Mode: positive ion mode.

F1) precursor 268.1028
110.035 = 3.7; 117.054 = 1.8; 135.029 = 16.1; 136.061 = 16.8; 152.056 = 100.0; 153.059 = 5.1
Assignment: Tentatively 2'-Deoxyguanosine, N=c1nc(O)c2ncn(C3CC(O)C(CO)O3)c2[nH]1 (C10H13N5O4, [M+H]+). Eluted at 39 s.
Candidates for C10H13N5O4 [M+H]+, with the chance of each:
  2'-Deoxyguanosine, N=c1nc(O)c2ncn(C3CC(O)C(CO)O3)c2[nH]1, p=58%
  something else, p=42%
Peak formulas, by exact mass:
  m/z 152.056 C5H6N5O+
  m/z 136.061 C5H6N5+
  m/z 135.029 C5H3N4O+

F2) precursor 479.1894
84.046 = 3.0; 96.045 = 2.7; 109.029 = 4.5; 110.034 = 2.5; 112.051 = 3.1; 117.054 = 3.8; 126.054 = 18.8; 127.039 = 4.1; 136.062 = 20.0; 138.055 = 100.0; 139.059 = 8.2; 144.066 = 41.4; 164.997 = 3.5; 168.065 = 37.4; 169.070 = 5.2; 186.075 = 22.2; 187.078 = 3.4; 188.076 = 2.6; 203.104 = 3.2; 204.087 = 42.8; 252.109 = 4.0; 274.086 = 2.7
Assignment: [M+H-H2O]+ of C19H32N2O13; probably (NAG)(NAM)-None, CC(=O)NC1C(OC2C(CO)OC(O)C(NC(C)=O)C2OC(C)C(=O)O)OC(CO)C(O)C1O or a near isomer. Eluted at 50 s.
Candidates, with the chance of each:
  (NAG)(NAM)-None, CC(=O)NC1C(OC2C(CO)OC(O)C(NC(C)=O)C2OC(C)C(=O)O)OC(CO)C(O)C1O as [M+H-H2O]+, p=47%
  (NAG)(anNAM)-None, CC(=O)NC1C(OC2C3COC(O3)C(NC(C)=O)C2OC(C)C(=O)O)OC(CO)C(O)C1O as [M+H]+, p=7%
  beta-MurNAc-(1->4)-GlcpNAc, CC(=O)NC1C(O)OC(CO)C(OC2OC(CO)C(O)C(OC(C)C(=O)O)C2NC(C)=O)C1O as [M+H-H2O]+, p=7%
  CC(=O)NC1C(OC(=O)C(C)OC2C(O)C(CO)OC(O)C2NC(C)=O)OC(CO)C(O)C1O as [M+H-H2O]+, p=3%
  something else, p=36%
Peak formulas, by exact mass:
  m/z 204.087 C8H14NO5+
  m/z 186.075 C8H12NO4+
  m/z 168.065 C8H10NO3+
  m/z 144.066 C6H10NO3+
  m/z 138.055 C7H8NO2+
  m/z 136.062 C7H8N2O+•
  m/z 127.039 C6H7O3+
  m/z 126.054 C6H8NO2+
  m/z 109.029 C6H5O2+

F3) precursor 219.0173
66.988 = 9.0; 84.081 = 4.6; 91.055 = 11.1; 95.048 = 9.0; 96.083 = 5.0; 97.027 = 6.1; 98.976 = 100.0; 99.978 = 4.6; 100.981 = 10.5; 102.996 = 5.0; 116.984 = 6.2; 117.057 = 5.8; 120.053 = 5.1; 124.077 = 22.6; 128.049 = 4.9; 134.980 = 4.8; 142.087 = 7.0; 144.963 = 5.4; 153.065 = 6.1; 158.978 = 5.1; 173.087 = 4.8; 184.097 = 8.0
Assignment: Likely inorganic or metal-containing ion. A better scan would help confirm this. Eluted at 62 s.

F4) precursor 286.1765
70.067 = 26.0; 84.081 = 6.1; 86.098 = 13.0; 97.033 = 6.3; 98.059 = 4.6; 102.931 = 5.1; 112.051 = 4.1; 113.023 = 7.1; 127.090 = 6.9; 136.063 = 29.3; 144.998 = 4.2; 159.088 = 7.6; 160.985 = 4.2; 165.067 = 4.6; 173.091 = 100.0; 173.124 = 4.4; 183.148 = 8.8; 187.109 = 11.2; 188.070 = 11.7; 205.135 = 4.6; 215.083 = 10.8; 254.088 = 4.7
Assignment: Ion C13H24N3O4+, likely [M+H]+ of C13H23N3O4; structure open. A better scan would help confirm this. Eluted at 79 s.
Peak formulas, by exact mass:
  m/z 205.135 C12H17N2O+ (CH7NO3 lost)
  m/z 187.109 C8H15N2O3+ (C5H9NO lost)
  m/z 183.148 C10H19N2O+
  m/z 173.091 C7H13N2O3+
  m/z 136.063 C7H8N2O+•
  m/z 113.023 C5H5O3+
  m/z 98.059 C5H8NO+
  m/z 84.081 C5H10N+

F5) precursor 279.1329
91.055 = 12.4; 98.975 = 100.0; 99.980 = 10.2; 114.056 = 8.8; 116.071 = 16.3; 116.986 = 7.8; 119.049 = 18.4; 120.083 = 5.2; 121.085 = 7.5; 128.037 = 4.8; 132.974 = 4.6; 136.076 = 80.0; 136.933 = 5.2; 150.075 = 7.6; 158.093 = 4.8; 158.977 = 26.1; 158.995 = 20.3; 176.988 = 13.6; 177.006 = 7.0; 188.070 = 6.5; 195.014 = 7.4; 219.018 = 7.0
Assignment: Composition C14H19N2O4+; not identified further. A better scan would help confirm this. Some main peaks are unassigned, so the spectrum may be mixed. Eluted at 83 s.

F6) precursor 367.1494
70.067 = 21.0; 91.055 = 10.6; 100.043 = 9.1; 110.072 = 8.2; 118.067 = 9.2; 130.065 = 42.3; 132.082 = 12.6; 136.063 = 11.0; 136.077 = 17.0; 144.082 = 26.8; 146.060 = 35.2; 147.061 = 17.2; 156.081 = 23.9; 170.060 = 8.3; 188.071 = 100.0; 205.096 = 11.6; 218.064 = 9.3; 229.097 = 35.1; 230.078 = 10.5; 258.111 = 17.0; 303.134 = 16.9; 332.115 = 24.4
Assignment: Tentatively 1-beta-D-Glucopyranosyl-L-tryptophan, NC(Cc1cn(C2OC(CO)C(O)C(O)C2O)c2ccccc12)C(=O)O (C17H22N2O7, [M+H]+). Eluted at 90 s.
Candidates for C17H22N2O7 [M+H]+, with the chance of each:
  1-beta-D-Glucopyranosyl-L-tryptophan, NC(Cc1cn(C2OC(CO)C(O)C(O)C2O)c2ccccc12)C(=O)O, p=65%
  Tryptophan 2-C-mannoside, NC(Cc1c(C2OC(CO)C(O)C(O)C2O)[nH]c2ccccc12)C(=O)O, p=9%
  something else, p=26%
Peak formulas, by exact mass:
  m/z 303.134 C16H19N2O4+ (CH2O2 + H2O lost)
  m/z 258.111 C15H16NO3+
  m/z 230.078 C10H14O6+•
  m/z 229.097 C13H13N2O2+
  m/z 218.064 C8H12NO6+
  m/z 205.096 C11H13N2O2+
  m/z 188.071 C11H10NO2+
  m/z 170.060 C11H8NO+
  m/z 156.081 C11H10N+
  m/z 146.060 C9H8NO+
  m/z 136.077 C8H10NO+
  m/z 136.063 C7H8N2O+•
  m/z 130.065 C9H8N+

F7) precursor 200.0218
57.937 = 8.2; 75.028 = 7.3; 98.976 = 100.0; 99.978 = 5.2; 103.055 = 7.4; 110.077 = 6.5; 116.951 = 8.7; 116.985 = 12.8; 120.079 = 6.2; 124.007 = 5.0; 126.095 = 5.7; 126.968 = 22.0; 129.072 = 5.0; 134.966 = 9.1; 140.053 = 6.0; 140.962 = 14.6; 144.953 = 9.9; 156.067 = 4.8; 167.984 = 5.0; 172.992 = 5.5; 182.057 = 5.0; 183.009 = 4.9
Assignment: Likely inorganic or metal-containing ion. Eluted at 92 s.

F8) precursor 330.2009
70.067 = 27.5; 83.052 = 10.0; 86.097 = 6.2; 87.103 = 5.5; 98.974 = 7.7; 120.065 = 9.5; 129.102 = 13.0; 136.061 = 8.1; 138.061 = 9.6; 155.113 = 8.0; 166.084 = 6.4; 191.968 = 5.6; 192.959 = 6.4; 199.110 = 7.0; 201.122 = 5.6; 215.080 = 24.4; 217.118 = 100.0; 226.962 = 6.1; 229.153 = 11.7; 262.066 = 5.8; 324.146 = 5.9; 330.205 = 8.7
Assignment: Ion formula probably C15H28N3O5+. Eluted at 96 s.
Candidates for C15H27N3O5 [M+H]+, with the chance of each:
  Ile-Pro-Thr, CCC(C)C(N)C(=O)N1CCCC1C(=O)NC(C(=O)O)C(C)O, p=22%
  Leu-Pro-Thr, CC(C)CC(N)C(=O)N1CCCC1C(=O)NC(C(=O)O)C(C)O, p=9%
  CCC(C)C(N)C(=O)N1CCCC1C(=O)NC(CO)C(=O)OC (in silico), p=3%
  Thr-Pro-Ile, CCC(C)C(NC(=O)C1CCCN1C(=O)C(N)C(C)O)C(=O)O, p=3%
  something else, p=63%
Peak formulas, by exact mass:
  m/z 330.205 C15H28N3O5+ (precursor)
  m/z 229.153 C11H21N2O3+
  m/z 217.118 C9H17N2O4+
  m/z 201.122 C9H17N2O3+
  m/z 199.110 C14H15O+
  m/z 136.061 C4H10NO4+
  m/z 129.102 C6H13N2O+
  m/z 120.065 C4H10NO3+
  m/z 86.097 C5H12N+

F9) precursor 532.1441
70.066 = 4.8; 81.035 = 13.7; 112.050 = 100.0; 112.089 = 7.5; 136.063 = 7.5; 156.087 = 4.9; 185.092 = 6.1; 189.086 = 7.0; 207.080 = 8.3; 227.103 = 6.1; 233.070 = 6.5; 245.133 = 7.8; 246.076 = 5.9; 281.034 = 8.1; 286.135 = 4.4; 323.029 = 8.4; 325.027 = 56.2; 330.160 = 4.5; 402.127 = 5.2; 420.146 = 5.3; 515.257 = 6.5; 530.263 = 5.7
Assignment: Ion formula probably C19H27N5O11P+. Eluted at 116 s.
Candidates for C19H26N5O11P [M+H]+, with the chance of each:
  Cc1cn(C2CC(OP(=O)(O)OCC3OC(n4ccc(N)nc4=O)CC3O)C(CO)O2)c(=O)[nH]c1=O, p=43%
  something else, p=57%
Peak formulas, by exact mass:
  m/z 189.086 C7H13N2O4+
  m/z 156.087 C5H10N5O+
  m/z 112.050 C4H6N3O+
  m/z 81.035 C5H5O+

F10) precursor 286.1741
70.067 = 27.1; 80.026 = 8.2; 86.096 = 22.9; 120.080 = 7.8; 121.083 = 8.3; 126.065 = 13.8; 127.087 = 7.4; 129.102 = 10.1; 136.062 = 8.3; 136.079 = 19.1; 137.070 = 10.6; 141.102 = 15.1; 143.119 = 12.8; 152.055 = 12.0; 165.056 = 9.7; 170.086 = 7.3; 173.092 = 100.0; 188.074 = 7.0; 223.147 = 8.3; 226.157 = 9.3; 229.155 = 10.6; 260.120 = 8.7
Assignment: Ion C13H24N3O4+, likely [M+H]+ of C13H23N3O4; structure open. Eluted at 117 s.
Candidates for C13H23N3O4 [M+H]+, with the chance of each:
  Ile-Pro-Gly, CCC(C)C(N)C(=O)N1CCCC1C(=O)NCC(=O)O, p=21%
  Leu-Pro-Gly, CC(C)CC(N)C(=O)N1CCCC1C(=O)NCC(=O)O, p=21%
  CC(C)CC(N)C(=O)NCC(=O)N1CCCC1C(=O)O, p=11%
  something else, p=47%
Peak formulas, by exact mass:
  m/z 229.155 C11H21N2O3+ (C2H3NO lost)
  m/z 173.092 C7H13N2O3+
  m/z 141.102 C7H13N2O+
  m/z 137.070 C7H9N2O+
  m/z 129.102 C6H13N2O+
  m/z 127.087 C6H11N2O+
  m/z 126.065 C5H8N3O+
  m/z 120.080 C8H10N+
  m/z 86.096 C5H12N+

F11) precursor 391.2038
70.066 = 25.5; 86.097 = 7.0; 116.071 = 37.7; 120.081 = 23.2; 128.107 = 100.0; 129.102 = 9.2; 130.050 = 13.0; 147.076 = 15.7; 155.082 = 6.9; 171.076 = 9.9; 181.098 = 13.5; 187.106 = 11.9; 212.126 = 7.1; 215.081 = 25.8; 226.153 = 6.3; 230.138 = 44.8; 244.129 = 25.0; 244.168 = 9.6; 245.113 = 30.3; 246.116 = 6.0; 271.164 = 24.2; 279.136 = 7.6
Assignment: Ion C17H31N2O8+, likely [M+H]+ of C17H30N2O8; structure open. A better scan would help confirm this. Eluted at 126 s.
Peak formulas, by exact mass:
  m/z 271.164 C13H23N2O4+
  m/z 245.113 C10H17N2O5+
  m/z 244.168 C16H22NO+
  m/z 230.138 C11H20NO4+
  m/z 215.081 C12H11N2O2+
  m/z 212.126 C11H18NO3+
  m/z 187.106 C8H15N2O3+
  m/z 181.098 C9H13N2O2+
  m/z 171.076 C7H11N2O3+
  m/z 155.082 C7H11N2O2+
  m/z 147.076 C5H11N2O3+
  m/z 130.050 C5H8NO3+
  m/z 129.102 C6H13N2O+
  m/z 128.107 C7H14NO+
  m/z 120.081 C8H10N+
  m/z 116.071 C5H10NO2+
  m/z 86.097 C5H12N+
  m/z 70.066 C4H8N+

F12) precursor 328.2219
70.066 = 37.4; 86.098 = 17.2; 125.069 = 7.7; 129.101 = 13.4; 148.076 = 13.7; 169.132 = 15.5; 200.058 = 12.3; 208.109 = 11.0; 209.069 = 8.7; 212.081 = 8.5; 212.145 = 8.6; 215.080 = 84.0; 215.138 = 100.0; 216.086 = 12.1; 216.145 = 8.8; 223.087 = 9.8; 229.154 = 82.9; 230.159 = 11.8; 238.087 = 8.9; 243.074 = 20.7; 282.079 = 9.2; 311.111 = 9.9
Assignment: Ion formula probably C16H30N3O4+. Eluted at 143 s.
Candidates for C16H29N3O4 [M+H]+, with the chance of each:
  Diprotin B, CC(C)CC(NC(=O)C1CCCN1C(=O)C(N)C(C)C)C(=O)O, p=10%
  CCC(C)C(NC(=O)C1CCCN1C(=O)C(N)C(C)C)C(=O)O, p=7%
  Ile-Pro-Val, CCC(C)C(N)C(=O)N1CCCC1C(=O)NC(C(=O)O)C(C)C, p=6%
  Leu-Pro-Val, CC(C)CC(N)C(=O)N1CCCC1C(=O)NC(C(=O)O)C(C)C, p=5%
  something else, p=72%
Peak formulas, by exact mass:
  m/z 229.154 C11H21N2O3+ (C5H9NO lost)
  m/z 215.138 C10H19N2O3+
  m/z 208.109 C12H16O3+•
  m/z 169.132 C9H17N2O+
  m/z 148.076 C9H10NO+
  m/z 129.101 C6H13N2O+
  m/z 70.066 C4H8N+

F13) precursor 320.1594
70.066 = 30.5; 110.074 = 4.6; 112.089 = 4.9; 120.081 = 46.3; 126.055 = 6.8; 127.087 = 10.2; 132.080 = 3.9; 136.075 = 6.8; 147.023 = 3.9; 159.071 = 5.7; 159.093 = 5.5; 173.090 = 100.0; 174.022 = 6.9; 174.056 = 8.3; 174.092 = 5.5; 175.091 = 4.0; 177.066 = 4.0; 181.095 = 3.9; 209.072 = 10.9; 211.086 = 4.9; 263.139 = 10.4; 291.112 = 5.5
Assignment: Ion formula probably C16H22N3O4+. Eluted at 149 s.
Candidates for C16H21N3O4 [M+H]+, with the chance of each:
  Phe-Pro-Gly, NC(Cc1ccccc1)C(=O)N1CCCC1C(=O)NCC(=O)O, p=43%
  something else, p=57%
Peak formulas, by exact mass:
  m/z 263.139 C14H19N2O3+ (C2H3NO lost)
  m/z 211.086 C13H11N2O+
  m/z 209.072 C13H9N2O+
  m/z 177.066 C9H9N2O2+
  m/z 174.056 C10H8NO2+
  m/z 173.090 C7H13N2O3+
  m/z 136.075 C8H10NO+
  m/z 127.087 C6H11N2O+
  m/z 126.055 C6H8NO2+
  m/z 120.081 C8H10N+

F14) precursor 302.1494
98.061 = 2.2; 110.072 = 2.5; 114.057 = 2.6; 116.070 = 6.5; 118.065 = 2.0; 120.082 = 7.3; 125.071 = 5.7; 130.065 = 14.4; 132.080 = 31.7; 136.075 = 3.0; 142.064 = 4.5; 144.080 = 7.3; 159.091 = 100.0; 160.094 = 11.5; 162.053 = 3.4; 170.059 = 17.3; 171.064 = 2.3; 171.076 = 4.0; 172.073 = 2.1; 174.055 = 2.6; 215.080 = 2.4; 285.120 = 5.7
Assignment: [M+H]+ of C16H19N3O3; probably trp-pro, NC(Cc1c[nH]c2ccccc12)C(=O)N1CCCC1C(=O)O or a near isomer. Likely class: Carboxylic acids and derivatives. Eluted at 150 s.
Candidates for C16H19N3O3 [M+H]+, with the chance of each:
  trp-pro, NC(Cc1c[nH]c2ccccc12)C(=O)N1CCCC1C(=O)O, p=82%
  something else, p=18%
Peak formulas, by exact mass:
  m/z 285.120 C16H17N2O3+ (NH3 lost)
  m/z 171.076 C7H11N2O3+
  m/z 170.059 C11H8NO+
  m/z 159.091 C10H11N2+
  m/z 144.080 C10H10N+
  m/z 142.064 C10H8N+
  m/z 132.080 C9H10N+
  m/z 130.065 C9H8N+
  m/z 125.071 C6H9N2O+
  m/z 120.082 C8H10N+
  m/z 116.070 C5H10NO2+

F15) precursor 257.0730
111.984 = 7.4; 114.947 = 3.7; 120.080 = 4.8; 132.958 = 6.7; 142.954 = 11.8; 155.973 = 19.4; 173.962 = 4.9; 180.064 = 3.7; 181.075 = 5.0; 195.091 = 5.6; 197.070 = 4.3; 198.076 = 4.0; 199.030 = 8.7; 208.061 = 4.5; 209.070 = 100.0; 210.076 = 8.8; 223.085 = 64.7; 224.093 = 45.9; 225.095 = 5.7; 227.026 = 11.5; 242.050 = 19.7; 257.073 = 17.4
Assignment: Neutral losses: H2S to 223.085, CH4S to 209.070. Tentative formulas, best first: C14H13N2OS+ (score 0.82, explains 65%). If right, neutral C14H12N2OS, [M+H]+. Under C14H13N2OS+: assigned ions: 227.026 C12H7N2OS+, 223.085 C14H11N2O+, 209.070 C13H9N2O+, 197.070 C12H9N2O+, 195.091 C13H11N2+, 181.075 C12H9N2+, 120.080 C8H10N+, 111.984 C4H2NOS+. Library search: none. Eluted at 151 s.

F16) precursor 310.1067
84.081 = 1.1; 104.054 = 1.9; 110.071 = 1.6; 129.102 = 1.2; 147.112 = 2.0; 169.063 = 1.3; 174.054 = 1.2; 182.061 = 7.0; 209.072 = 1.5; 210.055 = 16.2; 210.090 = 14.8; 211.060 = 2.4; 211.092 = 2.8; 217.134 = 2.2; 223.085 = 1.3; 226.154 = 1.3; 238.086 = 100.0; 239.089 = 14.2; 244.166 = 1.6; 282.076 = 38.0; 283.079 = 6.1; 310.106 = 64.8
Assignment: Ion formula probably C18H16NO4+. Eluted at 156 s.
Peak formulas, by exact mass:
  m/z 310.106 C18H16NO4+ (precursor)
  m/z 282.076 C16H12NO4+ (C2H4 lost)
  m/z 238.086 C15H12NO2+ (C3H4O2 lost)
  m/z 210.090 C14H12NO+
  m/z 210.055 C13H8NO2+

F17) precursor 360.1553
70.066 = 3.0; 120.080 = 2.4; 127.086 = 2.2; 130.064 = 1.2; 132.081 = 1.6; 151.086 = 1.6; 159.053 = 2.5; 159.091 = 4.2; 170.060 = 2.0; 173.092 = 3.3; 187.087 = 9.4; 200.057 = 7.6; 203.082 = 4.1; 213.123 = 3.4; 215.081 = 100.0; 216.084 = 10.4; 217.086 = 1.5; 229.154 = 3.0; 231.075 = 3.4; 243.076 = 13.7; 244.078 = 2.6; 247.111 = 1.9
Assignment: Tentative formulas, best first: C18H22N3O5+ (score 0.11, explains 89%). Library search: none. Eluted at 157 s.

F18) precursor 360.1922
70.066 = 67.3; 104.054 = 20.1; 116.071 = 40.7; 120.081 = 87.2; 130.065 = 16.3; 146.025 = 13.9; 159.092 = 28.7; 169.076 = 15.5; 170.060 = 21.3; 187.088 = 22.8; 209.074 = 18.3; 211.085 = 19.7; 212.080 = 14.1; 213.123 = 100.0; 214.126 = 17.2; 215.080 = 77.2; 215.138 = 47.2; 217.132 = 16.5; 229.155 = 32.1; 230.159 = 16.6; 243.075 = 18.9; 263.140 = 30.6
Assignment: Ion C19H26N3O4+, likely [M+H]+ of C19H25N3O4; structure open. A better scan would help confirm this. Eluted at 160 s.
Candidates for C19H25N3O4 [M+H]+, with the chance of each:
  Phe-Pro-Pro, NC(Cc1ccccc1)C(=O)N1CCCC1C(=O)N1CCCC1C(=O)O, p=25%
  Pro-Phe-Pro, O=C(NC(Cc1ccccc1)C(=O)N1CCCC1C(=O)O)C1CCCN1, p=12%
  something else, p=63%
Peak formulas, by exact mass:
  m/z 263.140 C14H19N2O3+ (C5H7NO lost)
  m/z 243.075 C13H11N2O3+
  m/z 229.155 C11H21N2O3+
  m/z 217.132 C13H17N2O+
  m/z 215.138 C10H19N2O3+
  m/z 215.080 C12H11N2O2+
  m/z 213.123 C10H17N2O3+
  m/z 212.080 C12H10N3O+
  m/z 211.085 C13H11N2O+
  m/z 170.060 C11H8NO+
  m/z 169.076 C11H9N2+
  m/z 159.092 C10H11N2+
  m/z 130.065 C9H8N+
  m/z 120.081 C8H10N+
  m/z 116.071 C5H10NO2+
  m/z 70.066 C4H8N+

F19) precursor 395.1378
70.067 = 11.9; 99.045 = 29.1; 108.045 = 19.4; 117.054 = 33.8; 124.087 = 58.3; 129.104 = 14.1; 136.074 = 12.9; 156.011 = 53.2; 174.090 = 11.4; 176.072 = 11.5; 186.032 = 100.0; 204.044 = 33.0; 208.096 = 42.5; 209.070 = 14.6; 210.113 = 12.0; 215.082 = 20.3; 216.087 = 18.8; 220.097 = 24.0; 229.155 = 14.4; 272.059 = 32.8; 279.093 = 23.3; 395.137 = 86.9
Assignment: Ion C17H23N4O5S+, likely [M+H]+ of C17H22N4O5S; structure open. Eluted at 161 s.
Peak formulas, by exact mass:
  m/z 395.137 C17H23N4O5S+ (precursor)
  m/z 279.093 C14H17NO3S+•
  m/z 272.059 C11H14NO5S+
  m/z 220.097 C12H14NO3+
  m/z 216.087 C9H14NO5+
  m/z 210.113 C11H16NO3+
  m/z 208.096 C11H14NO3+
  m/z 156.011 C6H6NO2S+
  m/z 124.087 C6H10N3+
  m/z 117.054 C5H9O3+

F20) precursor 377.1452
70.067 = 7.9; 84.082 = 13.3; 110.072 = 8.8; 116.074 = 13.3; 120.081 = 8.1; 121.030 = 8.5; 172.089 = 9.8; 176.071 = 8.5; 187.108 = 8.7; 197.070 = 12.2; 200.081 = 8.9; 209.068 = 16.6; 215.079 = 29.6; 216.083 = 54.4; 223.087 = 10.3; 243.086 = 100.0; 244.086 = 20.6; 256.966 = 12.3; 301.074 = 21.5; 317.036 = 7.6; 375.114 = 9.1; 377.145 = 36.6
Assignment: [M+H]+ of C17H20N4O6, probably Riboflavin, Cc1cc2nc3c(=O)[nH]c(=O)nc-3n(CC(O)C(O)C(O)CO)c2cc1C. Eluted at 164 s.
Candidates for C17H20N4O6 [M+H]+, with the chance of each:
  Riboflavin, Cc1cc2nc3c(=O)[nH]c(=O)nc-3n(CC(O)C(O)C(O)CO)c2cc1C, p=80%
  Cc1ccc2c(nc3c(=O)[nH]c(=O)nc-3n2CC(O)C(O)C(O)CO)c1C, p=7%
  Cc1ccc2nc3c(=O)[nH]c(=O)nc-3n(CC(O)C(O)C(O)CO)c2c1C, p=3%
  something else, p=10%
Peak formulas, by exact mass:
  m/z 377.145 C17H21N4O6+ (precursor)
  m/z 244.086 C16H10N3+
  m/z 223.087 C14H11N2O+
  m/z 215.079 C12H11N2O2+
  m/z 200.081 C11H10N3O+
  m/z 197.070 C12H9N2O+
  m/z 187.108 C8H15N2O3+
  m/z 176.071 C10H10NO2+
  m/z 120.081 C8H10N+

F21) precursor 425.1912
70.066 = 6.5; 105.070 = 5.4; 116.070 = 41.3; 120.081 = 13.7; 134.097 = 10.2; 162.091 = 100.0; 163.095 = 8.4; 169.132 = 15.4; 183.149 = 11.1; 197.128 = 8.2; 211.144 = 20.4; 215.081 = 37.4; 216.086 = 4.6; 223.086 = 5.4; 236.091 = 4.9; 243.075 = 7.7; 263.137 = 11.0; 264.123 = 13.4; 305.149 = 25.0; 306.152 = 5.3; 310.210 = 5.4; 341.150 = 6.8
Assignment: Ion formula probably C20H29N2O8+. A better scan would help confirm this. Eluted at 168 s.
Candidates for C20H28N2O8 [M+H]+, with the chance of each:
  O=C(O)C(Cc1ccccc1)NC(=O)C1CCCN1CC1(O)OC(CO)C(O)C1O (in silico), p=6%
  O=C(O)C(Cc1ccccc1)NC(=O)C1CCCN1CC(=O)C(O)C(O)C(O)CO (in silico), p=4%
  something else, p=90%
Peak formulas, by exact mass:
  m/z 341.150 C19H21N2O4+ (CH8O4 lost)
  m/z 305.149 C16H21N2O4+
  m/z 264.123 C14H18NO4+
  m/z 263.137 C14H19N2O3+
  m/z 236.091 C12H14NO4+
  m/z 223.086 C14H11N2O+
  m/z 215.081 C12H11N2O2+
  m/z 211.144 C11H19N2O2+
  m/z 197.128 C10H17N2O2+
  m/z 183.149 C10H19N2O+
  m/z 169.132 C9H17N2O+
  m/z 162.091 C10H12NO+
  m/z 134.097 C9H12N+
  m/z 120.081 C8H10N+
  m/z 116.070 C5H10NO2+
  m/z 105.070 C8H9+
  m/z 70.066 C4H8N+

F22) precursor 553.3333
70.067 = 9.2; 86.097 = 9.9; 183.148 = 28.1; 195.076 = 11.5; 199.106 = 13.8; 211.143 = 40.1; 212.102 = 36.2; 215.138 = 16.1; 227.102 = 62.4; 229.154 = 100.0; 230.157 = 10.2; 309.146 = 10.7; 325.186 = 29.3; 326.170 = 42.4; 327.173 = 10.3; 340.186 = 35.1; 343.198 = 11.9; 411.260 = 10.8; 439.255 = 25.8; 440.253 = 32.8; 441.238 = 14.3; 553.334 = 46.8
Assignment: Ion C26H45N6O7+, likely [M+H]+ of C26H44N6O7; structure open. Eluted at 168 s.
Peak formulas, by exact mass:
  m/z 553.334 C26H45N6O7+ (precursor)
  m/z 440.253 C25H34N3O4+
  m/z 439.255 C21H35N4O6+
  m/z 343.198 C15H27N4O5+
  m/z 340.186 C16H26N3O5+
  m/z 326.170 C15H24N3O5+
  m/z 325.186 C15H25N4O4+
  m/z 309.146 C15H21N2O5+
  m/z 229.154 C11H21N2O3+
  m/z 215.138 C10H19N2O3+
  m/z 212.102 C9H14N3O3+
  m/z 211.143 C11H19N2O2+
  m/z 195.076 C9H11N2O3+
  m/z 183.148 C10H19N2O+
  m/z 86.097 C5H12N+

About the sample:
Sample origin: Pseudomonas aeruginosa
Mass spectrometer: impact
Porcine gastric mucin % w/v: 0.5
Strain: PAO1
Time: 72 h
Setting: static 24-well plate, 37 C
Medium: SCFM3 artificial sputum medium
Title: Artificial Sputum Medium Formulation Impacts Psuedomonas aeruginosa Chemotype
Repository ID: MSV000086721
